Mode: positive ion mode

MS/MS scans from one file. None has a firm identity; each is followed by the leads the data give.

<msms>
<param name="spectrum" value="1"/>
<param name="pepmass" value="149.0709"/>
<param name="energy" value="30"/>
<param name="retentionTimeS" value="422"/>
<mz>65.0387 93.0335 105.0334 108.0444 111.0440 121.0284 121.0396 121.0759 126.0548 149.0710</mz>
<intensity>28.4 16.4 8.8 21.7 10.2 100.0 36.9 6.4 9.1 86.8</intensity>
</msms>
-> Tentative composition C8H9N2O+.

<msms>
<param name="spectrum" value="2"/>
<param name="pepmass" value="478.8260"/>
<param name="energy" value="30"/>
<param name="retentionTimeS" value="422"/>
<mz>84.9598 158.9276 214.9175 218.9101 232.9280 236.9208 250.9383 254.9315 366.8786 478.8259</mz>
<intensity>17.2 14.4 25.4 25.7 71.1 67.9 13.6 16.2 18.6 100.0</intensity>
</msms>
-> Reads as inorganic or metal-containing ion. (p = 0.80)

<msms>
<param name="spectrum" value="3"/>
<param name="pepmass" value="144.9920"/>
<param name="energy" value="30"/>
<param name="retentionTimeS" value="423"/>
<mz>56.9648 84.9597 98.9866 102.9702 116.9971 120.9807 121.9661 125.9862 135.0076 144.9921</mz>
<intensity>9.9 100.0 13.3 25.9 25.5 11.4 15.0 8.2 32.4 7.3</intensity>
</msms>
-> Reads as inorganic or metal-containing ion. (p = 0.80)

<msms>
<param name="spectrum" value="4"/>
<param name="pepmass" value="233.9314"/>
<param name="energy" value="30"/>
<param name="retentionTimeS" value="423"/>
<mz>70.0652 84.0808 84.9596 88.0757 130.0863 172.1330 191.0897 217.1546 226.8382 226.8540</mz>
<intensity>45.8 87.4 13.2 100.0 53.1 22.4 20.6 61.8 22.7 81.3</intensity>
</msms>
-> Unassigned.

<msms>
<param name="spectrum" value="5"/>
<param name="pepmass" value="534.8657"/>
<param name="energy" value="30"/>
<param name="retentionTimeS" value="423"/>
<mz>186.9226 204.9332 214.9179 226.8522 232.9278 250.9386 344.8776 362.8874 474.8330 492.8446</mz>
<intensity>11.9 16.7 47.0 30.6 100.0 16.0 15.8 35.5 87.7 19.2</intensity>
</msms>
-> Reads as inorganic or metal-containing ion. (p = 0.65)

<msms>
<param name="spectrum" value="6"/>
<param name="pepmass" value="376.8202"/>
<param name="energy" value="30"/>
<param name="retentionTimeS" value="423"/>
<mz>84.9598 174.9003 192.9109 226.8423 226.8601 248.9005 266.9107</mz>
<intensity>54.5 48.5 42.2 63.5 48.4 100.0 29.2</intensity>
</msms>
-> Reads as inorganic or metal-containing ion. (p = 0.80)

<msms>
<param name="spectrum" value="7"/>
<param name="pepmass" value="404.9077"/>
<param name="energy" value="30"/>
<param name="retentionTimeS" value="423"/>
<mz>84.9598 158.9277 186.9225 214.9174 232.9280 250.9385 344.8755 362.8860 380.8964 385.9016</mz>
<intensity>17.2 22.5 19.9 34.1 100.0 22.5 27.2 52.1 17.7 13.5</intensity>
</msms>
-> Reads as inorganic or metal-containing ion. (p = 0.80)

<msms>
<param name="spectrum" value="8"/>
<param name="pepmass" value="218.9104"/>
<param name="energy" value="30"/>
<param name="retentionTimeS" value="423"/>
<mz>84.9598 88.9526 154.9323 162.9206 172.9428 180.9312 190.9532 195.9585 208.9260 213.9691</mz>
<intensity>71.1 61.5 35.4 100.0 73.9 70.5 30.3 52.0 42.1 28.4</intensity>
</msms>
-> Reads as inorganic or metal-containing ion. (p = 0.80)

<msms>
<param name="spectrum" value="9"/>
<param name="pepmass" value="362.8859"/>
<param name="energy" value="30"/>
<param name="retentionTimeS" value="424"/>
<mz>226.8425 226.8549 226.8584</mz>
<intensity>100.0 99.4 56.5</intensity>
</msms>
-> Reads as inorganic or metal-containing ion. This scan alone may not settle the call. (p = 0.78)

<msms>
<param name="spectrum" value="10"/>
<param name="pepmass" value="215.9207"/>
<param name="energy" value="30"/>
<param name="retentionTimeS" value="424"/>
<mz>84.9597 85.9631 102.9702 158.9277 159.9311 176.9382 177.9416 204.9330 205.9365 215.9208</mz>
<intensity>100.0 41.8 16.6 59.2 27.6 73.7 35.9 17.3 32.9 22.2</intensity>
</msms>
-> Reads as inorganic or metal-containing ion. (p = 0.80)

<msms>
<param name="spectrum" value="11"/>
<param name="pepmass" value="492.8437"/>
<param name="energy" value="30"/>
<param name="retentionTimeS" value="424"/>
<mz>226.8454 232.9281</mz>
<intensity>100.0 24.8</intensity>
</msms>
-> Reads as inorganic or metal-containing ion. This scan alone may not settle the call. (p = 0.78)

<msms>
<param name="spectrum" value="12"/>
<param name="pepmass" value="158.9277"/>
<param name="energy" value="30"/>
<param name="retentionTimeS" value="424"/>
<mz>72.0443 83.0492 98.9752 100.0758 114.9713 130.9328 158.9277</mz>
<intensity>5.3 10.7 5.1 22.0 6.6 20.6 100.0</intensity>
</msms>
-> Mass differences fit CO to 130.9328.

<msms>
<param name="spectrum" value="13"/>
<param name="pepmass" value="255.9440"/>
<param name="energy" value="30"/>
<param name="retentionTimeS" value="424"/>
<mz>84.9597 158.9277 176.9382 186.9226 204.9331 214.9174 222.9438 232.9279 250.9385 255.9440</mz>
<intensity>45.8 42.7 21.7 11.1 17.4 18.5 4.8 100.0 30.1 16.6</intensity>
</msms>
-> Reads as inorganic or metal-containing ion. (p = 0.80)

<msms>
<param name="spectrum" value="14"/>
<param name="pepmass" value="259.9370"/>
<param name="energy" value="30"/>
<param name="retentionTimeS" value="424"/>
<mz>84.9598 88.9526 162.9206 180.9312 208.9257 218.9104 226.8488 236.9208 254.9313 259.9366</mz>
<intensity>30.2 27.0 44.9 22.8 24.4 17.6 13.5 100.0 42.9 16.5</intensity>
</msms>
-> Reads as inorganic or metal-containing ion. (p = 0.80)

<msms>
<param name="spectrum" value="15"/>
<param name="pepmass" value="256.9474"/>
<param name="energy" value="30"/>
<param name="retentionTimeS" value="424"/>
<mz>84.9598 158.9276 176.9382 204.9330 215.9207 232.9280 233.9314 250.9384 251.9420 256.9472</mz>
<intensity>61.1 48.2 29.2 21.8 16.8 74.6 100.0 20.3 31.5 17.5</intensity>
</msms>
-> Reads as inorganic or metal-containing ion. (p = 0.80)
